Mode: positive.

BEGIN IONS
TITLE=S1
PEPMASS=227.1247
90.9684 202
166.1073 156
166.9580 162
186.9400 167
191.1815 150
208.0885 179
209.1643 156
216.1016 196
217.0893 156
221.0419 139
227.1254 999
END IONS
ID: Tentative composition C10H20NaO4+. Another ion of the same compound would help confirm this. Much of the strong signal is not assigned to this ion. tR 2.8 min.

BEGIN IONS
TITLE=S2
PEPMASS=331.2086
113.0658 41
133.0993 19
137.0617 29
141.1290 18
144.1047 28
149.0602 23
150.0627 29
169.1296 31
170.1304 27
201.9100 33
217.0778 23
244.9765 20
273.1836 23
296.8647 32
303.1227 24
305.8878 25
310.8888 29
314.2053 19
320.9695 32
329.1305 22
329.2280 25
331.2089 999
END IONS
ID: Composition C15H32NaO6+; not identified further. Another ion of the same compound would help confirm this. tR 3.3 min.

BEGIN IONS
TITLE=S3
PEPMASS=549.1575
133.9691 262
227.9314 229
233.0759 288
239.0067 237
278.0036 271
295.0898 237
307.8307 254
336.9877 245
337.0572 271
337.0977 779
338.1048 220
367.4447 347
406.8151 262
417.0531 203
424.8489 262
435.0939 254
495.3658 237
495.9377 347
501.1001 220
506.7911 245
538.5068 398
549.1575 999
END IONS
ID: Tentative composition C24H30NaO13+. Another ion of the same compound would help confirm this. Much of the strong signal is not assigned to this ion. tR 3.3 min.

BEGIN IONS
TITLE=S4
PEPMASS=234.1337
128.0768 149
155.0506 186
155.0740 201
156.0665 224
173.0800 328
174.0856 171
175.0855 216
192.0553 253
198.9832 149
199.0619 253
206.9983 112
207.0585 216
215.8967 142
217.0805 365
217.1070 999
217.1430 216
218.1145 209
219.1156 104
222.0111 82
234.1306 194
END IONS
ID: Composition C10H20NO5+; not identified further. A better scan would help confirm this. tR 2.8 min.

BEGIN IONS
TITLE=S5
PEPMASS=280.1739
107.0062 171
113.0605 999 C6H9O2+
113.9676 81
141.0633 143
142.0798 90
177.1101 152
185.8961 119
203.0549 119
236.1492 119 C10H22NO5+
258.1276 185
260.9348 71
263.1075 171
263.1502 599 C12H23O6+
264.1493 114
275.1060 100
280.1721 95
END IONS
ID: Tentative composition C12H26NO6+. A better scan would help confirm this. tR 3.1 min.

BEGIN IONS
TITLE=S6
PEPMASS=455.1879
145.0481 110
215.0900 77
237.8751 60
239.0406 47 C7H11O9+
239.0880 999
239.1315 67
239.2408 40
239.3024 40
240.0873 123
269.1173 80 C17H17O3+
311.1661 73
324.1132 70
340.3999 83
346.0484 37
376.1537 97
409.2208 67
411.1649 63
421.0116 80
424.0818 60
437.2527 120
445.0451 110
453.2540 60
END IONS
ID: Tentative composition C20H32NaO10+. Another ion of the same compound would help confirm this. tR 2.8 min.

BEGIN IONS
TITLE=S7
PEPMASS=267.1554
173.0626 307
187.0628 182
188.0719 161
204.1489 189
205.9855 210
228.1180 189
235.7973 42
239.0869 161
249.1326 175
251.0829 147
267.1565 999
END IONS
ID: Tentative composition C15H23O4+. A better scan would help confirm this. tR 2.7 min.

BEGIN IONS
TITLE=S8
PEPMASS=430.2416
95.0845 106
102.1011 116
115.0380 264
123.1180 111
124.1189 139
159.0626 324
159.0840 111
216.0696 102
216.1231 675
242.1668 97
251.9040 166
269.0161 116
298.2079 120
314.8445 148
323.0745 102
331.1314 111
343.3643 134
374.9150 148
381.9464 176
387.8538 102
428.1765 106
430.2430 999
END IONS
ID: Composition C21H36NO8+; not identified further. A better scan would help confirm this. tR 3.0 min.

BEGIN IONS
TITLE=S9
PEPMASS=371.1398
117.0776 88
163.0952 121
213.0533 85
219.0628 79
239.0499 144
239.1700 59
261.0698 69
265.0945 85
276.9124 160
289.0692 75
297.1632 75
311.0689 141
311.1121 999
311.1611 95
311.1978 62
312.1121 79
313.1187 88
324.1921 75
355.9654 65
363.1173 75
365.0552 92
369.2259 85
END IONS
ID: Candidate ion formulas, none certain: C20H20FN2O4+ (65% of fragment height). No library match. tR 2.9 min.

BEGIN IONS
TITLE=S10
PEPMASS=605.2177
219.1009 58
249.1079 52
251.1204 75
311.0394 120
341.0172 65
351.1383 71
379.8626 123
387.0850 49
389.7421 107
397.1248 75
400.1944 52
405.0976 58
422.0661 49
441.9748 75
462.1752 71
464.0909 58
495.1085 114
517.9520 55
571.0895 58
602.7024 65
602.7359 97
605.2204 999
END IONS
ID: Tentative composition C28H38NaO13+. A better scan would help confirm this. tR 2.7 min.

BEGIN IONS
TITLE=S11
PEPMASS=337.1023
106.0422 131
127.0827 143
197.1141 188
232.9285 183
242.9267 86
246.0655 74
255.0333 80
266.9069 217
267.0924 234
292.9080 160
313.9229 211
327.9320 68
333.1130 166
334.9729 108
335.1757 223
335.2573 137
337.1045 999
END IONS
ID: Tentative composition C18H18NaO5+. Another ion of the same compound would help confirm this. Much of the strong signal is not assigned to this ion. tR 3.2 min.

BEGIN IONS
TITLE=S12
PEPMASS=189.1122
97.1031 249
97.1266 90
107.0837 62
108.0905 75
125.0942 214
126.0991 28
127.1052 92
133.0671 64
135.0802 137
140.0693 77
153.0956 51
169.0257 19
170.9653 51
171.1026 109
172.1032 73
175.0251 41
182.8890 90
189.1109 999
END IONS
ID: Likely formula C9H16O4 ([M+H]+, ion C9H17O4+). tR 3.1 min.

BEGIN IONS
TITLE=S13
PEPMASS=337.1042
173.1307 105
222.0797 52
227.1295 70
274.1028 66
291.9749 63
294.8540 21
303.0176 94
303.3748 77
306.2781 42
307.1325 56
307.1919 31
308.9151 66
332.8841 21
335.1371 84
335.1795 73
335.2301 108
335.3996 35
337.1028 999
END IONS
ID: Tentative composition C18H18NaO5+. Another ion of the same compound would help confirm this. tR 2.7 min.

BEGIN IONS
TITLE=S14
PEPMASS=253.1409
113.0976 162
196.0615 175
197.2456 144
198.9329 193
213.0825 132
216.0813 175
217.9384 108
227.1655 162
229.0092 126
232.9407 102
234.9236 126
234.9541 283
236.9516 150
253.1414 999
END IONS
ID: Tentative composition C12H22NaO4+. A better scan would help confirm this. Much of the strong signal is not assigned to this ion. tR 3.1 min.

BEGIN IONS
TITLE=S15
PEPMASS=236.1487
113.0611 999 C6H9O2+
113.1295 68
114.0647 277
133.0259 99
139.1118 62 C9H15O+
163.0318 88
173.0785 119
175.0332 74
181.0169 59
215.9235 51
218.9040 82
219.1242 360 C10H19O5+
220.1260 74
223.0425 54
225.0307 85
226.1104 113
231.0209 76
236.1483 119 C10H22NO5+ (precursor)
END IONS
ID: Composition C10H22NO5+; not identified further. A better scan would help confirm this. tR 2.9 min.

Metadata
Source: Homo sapiens
Acquired on: maXis
Clinical group: healthy
Time: Week 6
Method: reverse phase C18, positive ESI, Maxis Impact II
Material: skin swab, armpit
Dataset: Lululemon clothes study
Accession: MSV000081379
